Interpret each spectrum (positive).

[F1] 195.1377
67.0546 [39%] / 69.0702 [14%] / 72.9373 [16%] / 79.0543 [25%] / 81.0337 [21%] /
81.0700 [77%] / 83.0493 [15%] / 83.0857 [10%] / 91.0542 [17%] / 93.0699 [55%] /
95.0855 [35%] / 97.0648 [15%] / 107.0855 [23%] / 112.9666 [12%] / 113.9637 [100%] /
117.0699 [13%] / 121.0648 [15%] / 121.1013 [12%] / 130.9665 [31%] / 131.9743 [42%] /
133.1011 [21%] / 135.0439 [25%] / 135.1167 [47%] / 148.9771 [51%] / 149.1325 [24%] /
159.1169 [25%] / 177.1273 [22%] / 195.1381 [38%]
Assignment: C12H19O2+; most likely C12H18O2 as [M+H]+. No structure assigned. Class: Lactones. Retention 6.4 min.
Peaks:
67.0546 = C5H7+
69.0702 = C5H9+
79.0543 = C6H7+
81.0337 = C5H5O+
81.0700 = C6H9+
83.0493 = C5H7O+
83.0857 = C6H11+
91.0542 = C7H7+
93.0699 = C7H9+
95.0855 = C7H11+
97.0648 = C6H9O+
107.0855 = C8H11+
117.0699 = C9H9+
121.0648 = C8H9O+
121.1013 = C9H13+
133.1011 = C10H13+
135.1167 = C10H15+
149.1325 = C11H17+
159.1169 = C12H15+
177.1273 = C12H17O+
195.1381 = precursor

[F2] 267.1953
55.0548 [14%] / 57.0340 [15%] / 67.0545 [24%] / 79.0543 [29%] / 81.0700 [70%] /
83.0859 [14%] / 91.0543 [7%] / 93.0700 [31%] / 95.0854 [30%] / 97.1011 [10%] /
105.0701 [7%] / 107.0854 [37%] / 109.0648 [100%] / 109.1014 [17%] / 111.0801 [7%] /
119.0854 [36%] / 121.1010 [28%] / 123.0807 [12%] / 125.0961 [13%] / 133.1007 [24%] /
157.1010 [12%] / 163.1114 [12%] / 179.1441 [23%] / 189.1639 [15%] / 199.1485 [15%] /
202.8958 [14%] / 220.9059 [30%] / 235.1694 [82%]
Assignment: A weak lead: FA 15:3;O methyl ester, C16H26O3, [M+H]+. Retention 6.4 min.
Peaks:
55.0548 = C4H7+
57.0340 = C3H5O+
67.0545 = C5H7+
79.0543 = C6H7+
81.0700 = C6H9+
83.0859 = C6H11+
91.0543 = C7H7+
93.0700 = C7H9+
95.0854 = C7H11+
97.1011 = C7H13+
105.0701 = C8H9+
107.0854 = C8H11+
109.0648 = C7H9O+
109.1014 = C8H13+
111.0801 = C7H11O+
119.0854 = C9H11+
121.1010 = C9H13+
123.0807 = C8H11O+
125.0961 = C8H13O+
133.1007 = C10H13+
163.1114 = C11H15O+
189.1639 = C14H21+
199.1485 = C15H19+
235.1694 = C15H23O2+

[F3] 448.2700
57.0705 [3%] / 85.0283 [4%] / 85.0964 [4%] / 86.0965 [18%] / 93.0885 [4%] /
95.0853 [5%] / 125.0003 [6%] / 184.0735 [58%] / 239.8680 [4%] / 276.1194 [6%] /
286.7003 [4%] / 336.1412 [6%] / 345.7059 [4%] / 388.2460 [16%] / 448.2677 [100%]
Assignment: By mass alone: 95.0853 C7H11+, 86.0965 C5H12N+, 85.0283 C4H5O2+, 57.0705 C4H9+. Retention 6.5 min.

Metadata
Organism: Mus musculus
Mass spectrometer: Q Exactive
Preparation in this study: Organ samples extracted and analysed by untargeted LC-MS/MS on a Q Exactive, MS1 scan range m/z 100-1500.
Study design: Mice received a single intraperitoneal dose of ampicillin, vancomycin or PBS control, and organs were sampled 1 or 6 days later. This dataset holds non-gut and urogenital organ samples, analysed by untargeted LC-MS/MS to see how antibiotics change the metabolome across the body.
Material: heart
Sex: female
Title: ABX 3D Mouse Plates 22-28
Keywords: 3DMouse
